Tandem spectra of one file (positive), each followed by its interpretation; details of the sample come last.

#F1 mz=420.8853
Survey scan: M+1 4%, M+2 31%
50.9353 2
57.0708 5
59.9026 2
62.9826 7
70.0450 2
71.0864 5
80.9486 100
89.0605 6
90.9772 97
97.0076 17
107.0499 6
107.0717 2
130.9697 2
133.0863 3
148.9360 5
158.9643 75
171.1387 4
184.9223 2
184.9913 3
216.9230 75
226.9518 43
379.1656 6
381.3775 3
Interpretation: Reads as inorganic or metal-containing ion. Eluted at 12.7 min. CE 27.5.

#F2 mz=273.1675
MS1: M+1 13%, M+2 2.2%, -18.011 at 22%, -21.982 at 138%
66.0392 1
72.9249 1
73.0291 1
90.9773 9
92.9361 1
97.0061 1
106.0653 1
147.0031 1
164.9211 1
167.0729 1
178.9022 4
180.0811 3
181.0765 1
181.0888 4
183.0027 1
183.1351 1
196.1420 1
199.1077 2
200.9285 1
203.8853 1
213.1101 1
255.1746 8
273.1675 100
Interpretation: The ion is C12H26NaO5+. This ion alone may not settle the call. Eluted at 12.7 min. CE 27.5.

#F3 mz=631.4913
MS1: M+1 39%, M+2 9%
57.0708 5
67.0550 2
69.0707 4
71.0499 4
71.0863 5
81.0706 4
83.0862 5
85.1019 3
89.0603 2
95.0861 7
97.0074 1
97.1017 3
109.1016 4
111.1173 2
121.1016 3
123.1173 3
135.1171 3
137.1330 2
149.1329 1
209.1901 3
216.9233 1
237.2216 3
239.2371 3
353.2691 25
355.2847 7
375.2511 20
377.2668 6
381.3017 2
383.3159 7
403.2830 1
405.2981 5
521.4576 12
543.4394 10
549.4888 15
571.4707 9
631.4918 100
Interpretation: C37H68NaO6+; most likely C37H68O6 as [M+Na]+. No structure assigned. Eluted at 12.7 min. CE 27.5.
Peak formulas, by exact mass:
- 57.0708: C4H9+
- 67.0550: C5H7+
- 69.0707: C5H9+
- 71.0499: C4H7O+
- 71.0863: C5H11+
- 81.0706: C6H9+
- 83.0862: C6H11+
- 85.1019: C6H13+
- 95.0861: C7H11+
- 97.1017: C7H13+
- 109.1016: C8H13+
- 111.1173: C8H15+
- 121.1016: C9H13+
- 123.1173: C9H15+
- 135.1171: C10H15+
- 137.1330: C10H17+
- 149.1329: C11H17+
- 209.1901: C14H25O+
- 237.2216: C16H29O+
- 239.2371: C16H31O+
- 375.2511: C21H36NaO4+
- 377.2668: C21H38NaO4+
- 381.3017: C23H41O4+
- 403.2830: C23H40NaO4+
- 405.2981: C23H42NaO4+
- 543.4394: C33H60NaO4+ (C4H8O2 lost)
- 571.4707: C35H64NaO4+ (C2H4O2 lost)
- 631.4918: C37H68NaO6+ (precursor)

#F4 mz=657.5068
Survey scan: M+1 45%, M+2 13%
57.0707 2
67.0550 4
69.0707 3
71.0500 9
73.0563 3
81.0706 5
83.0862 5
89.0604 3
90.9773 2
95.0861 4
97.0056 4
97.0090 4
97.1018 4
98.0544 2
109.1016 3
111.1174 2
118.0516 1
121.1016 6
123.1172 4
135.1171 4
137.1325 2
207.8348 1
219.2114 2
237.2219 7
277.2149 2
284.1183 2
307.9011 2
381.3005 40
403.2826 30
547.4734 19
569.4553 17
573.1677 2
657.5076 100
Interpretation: Best ion formula, uncertain: C39H70NaO6+. Eluted at 12.7 min. CE 27.5.
Peak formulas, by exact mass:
- 57.0707: C4H9+
- 67.0550: C5H7+
- 69.0707: C5H9+
- 71.0500: C4H7O+
- 81.0706: C6H9+
- 83.0862: C6H11+
- 95.0861: C7H11+
- 97.1018: C7H13+
- 109.1016: C8H13+
- 111.1174: C8H15+
- 121.1016: C9H13+
- 123.1172: C9H15+
- 135.1171: C10H15+
- 137.1325: C10H17+
- 219.2114: C16H27+
- 237.2219: C16H29O+
- 277.2149: C16H30NaO2+
- 403.2826: C23H40NaO4+
- 569.4553: C35H62NaO4+ (C4H8O2 lost)
- 657.5076: C39H70NaO6+ (precursor)

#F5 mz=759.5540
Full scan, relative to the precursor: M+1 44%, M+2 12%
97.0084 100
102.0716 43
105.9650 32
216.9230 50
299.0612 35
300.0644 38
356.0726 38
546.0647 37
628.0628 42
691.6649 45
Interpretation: The ion is C44H80KO7+. This ion alone may not settle the call. Some main peaks are unassigned, so the spectrum may be mixed. Eluted at 12.8 min. CE 27.5.

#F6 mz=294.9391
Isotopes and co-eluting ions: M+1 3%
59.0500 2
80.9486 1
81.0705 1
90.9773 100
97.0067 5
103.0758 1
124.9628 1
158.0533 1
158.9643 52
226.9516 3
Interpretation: Reads as inorganic or metal-containing ion. Eluted at 12.8 min. CE 27.5.

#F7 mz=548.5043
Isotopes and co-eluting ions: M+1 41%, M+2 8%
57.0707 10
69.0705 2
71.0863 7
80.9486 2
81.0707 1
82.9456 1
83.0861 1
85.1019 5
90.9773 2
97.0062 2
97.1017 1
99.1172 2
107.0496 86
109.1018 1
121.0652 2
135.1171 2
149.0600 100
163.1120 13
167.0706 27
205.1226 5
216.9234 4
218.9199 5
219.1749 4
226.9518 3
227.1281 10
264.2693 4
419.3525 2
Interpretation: Likely Irganox 1076, CCCCCCCCCCCCCCCCCCOC(=O)CCc1cc(C(C)(C)C)c(O)c(C(C)(C)C)c1 or a close isomer (C35H62O3, [M+NH4]+). Likely class: Fatty Acyls. Eluted at 12.8 min. CE 27.5.
Candidates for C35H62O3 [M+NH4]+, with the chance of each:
- 0.83 Irganox 1076, CCCCCCCCCCCCCCCCCCOC(=O)CCc1cc(C(C)(C)C)c(O)c(C(C)(C)C)c1
- 0.17 something else
Peak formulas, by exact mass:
- 57.0707: C4H9+
- 71.0863: C5H11+
- 85.1019: C6H13+
- 107.0496: C7H7O+
- 149.0600: C9H9O2+
- 163.1120: C11H15O+
- 167.0706: C9H11O3+
- 205.1226: C13H17O2+
- 219.1749: C15H23O+

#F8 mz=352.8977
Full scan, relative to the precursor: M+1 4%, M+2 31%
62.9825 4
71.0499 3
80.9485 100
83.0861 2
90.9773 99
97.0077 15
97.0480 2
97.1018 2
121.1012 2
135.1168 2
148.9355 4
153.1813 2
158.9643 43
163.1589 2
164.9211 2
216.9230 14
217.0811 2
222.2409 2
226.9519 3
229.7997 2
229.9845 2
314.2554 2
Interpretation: Reads as inorganic or metal-containing ion. Eluted at 12.8 min. CE 27.5.

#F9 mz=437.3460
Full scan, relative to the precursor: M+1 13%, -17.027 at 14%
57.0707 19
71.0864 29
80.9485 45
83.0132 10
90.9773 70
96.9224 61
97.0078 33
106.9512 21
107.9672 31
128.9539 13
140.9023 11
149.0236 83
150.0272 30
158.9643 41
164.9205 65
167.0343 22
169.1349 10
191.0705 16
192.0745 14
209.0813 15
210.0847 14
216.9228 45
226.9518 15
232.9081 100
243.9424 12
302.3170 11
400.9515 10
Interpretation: The ion is C26H46NO4+. The selected precursor is its M+1 isotope peak. Eluted at 12.8 min. CE 27.5.

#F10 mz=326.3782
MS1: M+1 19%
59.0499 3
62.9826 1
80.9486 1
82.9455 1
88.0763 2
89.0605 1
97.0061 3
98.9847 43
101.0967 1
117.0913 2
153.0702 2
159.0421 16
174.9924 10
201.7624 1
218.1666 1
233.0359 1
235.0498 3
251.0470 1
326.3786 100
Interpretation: Best ion formula, uncertain: C22H48N+. Eluted at 12.8 min. CE 27.5.

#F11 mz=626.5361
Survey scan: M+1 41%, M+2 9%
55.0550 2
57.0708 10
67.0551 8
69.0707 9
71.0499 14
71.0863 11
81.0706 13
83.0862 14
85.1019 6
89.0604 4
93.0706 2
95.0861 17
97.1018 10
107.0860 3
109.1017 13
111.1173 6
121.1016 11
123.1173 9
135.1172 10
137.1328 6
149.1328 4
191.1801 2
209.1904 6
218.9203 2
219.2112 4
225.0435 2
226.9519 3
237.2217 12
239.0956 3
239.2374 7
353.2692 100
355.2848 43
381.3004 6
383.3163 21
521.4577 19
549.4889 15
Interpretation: C37H72NO6+; most likely C37H68O6 as [M+NH4]+. No structure assigned. Likely class: Glycerolipids. Eluted at 12.8 min. CE 27.5.
Peak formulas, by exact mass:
- 57.0708: C4H9+
- 67.0551: C5H7+
- 69.0707: C5H9+
- 71.0499: C4H7O+
- 71.0863: C5H11+
- 81.0706: C6H9+
- 83.0862: C6H11+
- 85.1019: C6H13+
- 95.0861: C7H11+
- 97.1018: C7H13+
- 109.1017: C8H13+
- 111.1173: C8H15+
- 121.1016: C9H13+
- 123.1173: C9H15+
- 135.1172: C10H15+
- 137.1328: C10H17+
- 209.1904: C14H25O+
- 219.2112: C16H27+
- 237.2217: C16H29O+
- 239.2374: C16H31O+
- 353.2692: C21H37O4+
- 355.2848: C21H39O4+
- 381.3004: C23H41O4+
- 383.3163: C23H43O4+
- 521.4577: C33H61O4+
- 549.4889: C35H65O4+ (C2H7NO2 lost)

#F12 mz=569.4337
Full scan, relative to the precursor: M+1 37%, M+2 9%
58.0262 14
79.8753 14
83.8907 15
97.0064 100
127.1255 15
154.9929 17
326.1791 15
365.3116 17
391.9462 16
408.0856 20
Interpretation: The ion is C35H62KO3+. This ion alone may not settle the call. Some main peaks are unassigned, so the spectrum may be mixed. Eluted at 12.8 min. CE 27.5.

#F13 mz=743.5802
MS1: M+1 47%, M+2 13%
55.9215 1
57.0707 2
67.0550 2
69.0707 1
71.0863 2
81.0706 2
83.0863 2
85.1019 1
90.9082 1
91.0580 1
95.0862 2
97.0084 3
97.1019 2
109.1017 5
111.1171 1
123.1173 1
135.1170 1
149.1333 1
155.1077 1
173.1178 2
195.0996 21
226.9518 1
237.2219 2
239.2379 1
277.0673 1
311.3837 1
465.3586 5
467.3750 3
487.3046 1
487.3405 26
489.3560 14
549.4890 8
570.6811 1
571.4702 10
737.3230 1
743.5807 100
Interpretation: Best ion formula, uncertain: C44H80NaO7+. Eluted at 12.8 min. CE 27.5.
Peak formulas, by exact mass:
- 57.0707: C4H9+
- 67.0550: C5H7+
- 71.0863: C5H11+
- 81.0706: C6H9+
- 83.0863: C6H11+
- 85.1019: C6H13+
- 95.0862: C7H11+
- 97.1019: C7H13+
- 109.1017: C8H13+
- 123.1173: C9H15+
- 173.1178: C9H17O3+
- 195.0996: C9H16NaO3+
- 237.2219: C16H29O+
- 467.3750: C28H51O5+
- 487.3046: C27H44NaO6+
- 487.3405: C28H48NaO5+
- 489.3560: C28H50NaO5+
- 571.4702: C35H64NaO4+
- 743.5807: C44H80NaO7+ (precursor)

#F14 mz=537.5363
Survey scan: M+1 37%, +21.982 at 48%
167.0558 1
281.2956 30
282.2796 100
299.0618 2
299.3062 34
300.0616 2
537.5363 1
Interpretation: Likely N-[2-(hexadecanoylamino)ethyl]hexadecanamide, CCCCCCCCCCCCCCCC(=O)NCCNC(=O)CCCCCCCCCCCCCCC or a close isomer (C34H68N2O2, [M+H]+). Likely class: Fatty Acyls. Eluted at 12.8 min. CE 27.5.
Candidates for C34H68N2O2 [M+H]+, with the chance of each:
- 0.73 N-[2-(hexadecanoylamino)ethyl]hexadecanamide, CCCCCCCCCCCCCCCC(=O)NCCNC(=O)CCCCCCCCCCCCCCC
- 0.04 2-hexyl-N-[2-(2-hexyldecanoylamino)ethyl]decanamide, CCCCCCCCC(CCCCCC)C(=O)NCCNC(=O)C(CCCCCC)CCCCCCCC
- 0.23 something else
Peak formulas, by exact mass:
- 281.2956: C18H37N2+
- 282.2796: C18H36NO+
- 299.3062: C18H39N2O+
- 537.5363: C34H69N2O2+ (precursor)

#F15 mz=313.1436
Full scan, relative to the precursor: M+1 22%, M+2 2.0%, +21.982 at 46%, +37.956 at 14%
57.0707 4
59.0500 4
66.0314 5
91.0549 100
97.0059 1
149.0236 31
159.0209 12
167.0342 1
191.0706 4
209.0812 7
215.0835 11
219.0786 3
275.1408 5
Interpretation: Likely Benzyl butyl phthalate, CCCCOC(=O)c1ccccc1C(=O)OCc1ccccc1 or a close isomer (C19H20O4, [M+H]+). Likely class: Benzene and substituted derivatives. Eluted at 12.8 min. CE 27.5.
Candidates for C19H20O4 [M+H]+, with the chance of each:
- 0.83 Benzyl butyl phthalate, CCCCOC(=O)c1ccccc1C(=O)OCc1ccccc1
- 0.17 something else
Peak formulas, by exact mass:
- 59.0500: C3H7O+
- 91.0549: C7H7+
- 149.0236: C8H5O3+
- 191.0706: C11H11O3+
- 209.0812: C11H13O4+

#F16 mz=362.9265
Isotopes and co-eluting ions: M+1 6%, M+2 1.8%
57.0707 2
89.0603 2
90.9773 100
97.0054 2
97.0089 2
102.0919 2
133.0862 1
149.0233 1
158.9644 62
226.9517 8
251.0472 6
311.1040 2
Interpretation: Probably not a sample metabolite as such: salt cluster ion, C5H5O10Na6+. Eluted at 12.8 min. CE 27.5.

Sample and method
Organism or sample type: Homo sapiens
MS platform: Thermo Q Exactive Orbitrap
Preparation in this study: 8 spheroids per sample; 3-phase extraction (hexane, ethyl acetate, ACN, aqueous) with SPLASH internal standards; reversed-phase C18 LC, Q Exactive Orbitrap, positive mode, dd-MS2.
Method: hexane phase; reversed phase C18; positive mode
Treatment: adipogenic differentiation cocktail
Strain: TERT-hWA
Extract: hexane phase
Material: Adipocyte spheroids
Time: day 12
Project: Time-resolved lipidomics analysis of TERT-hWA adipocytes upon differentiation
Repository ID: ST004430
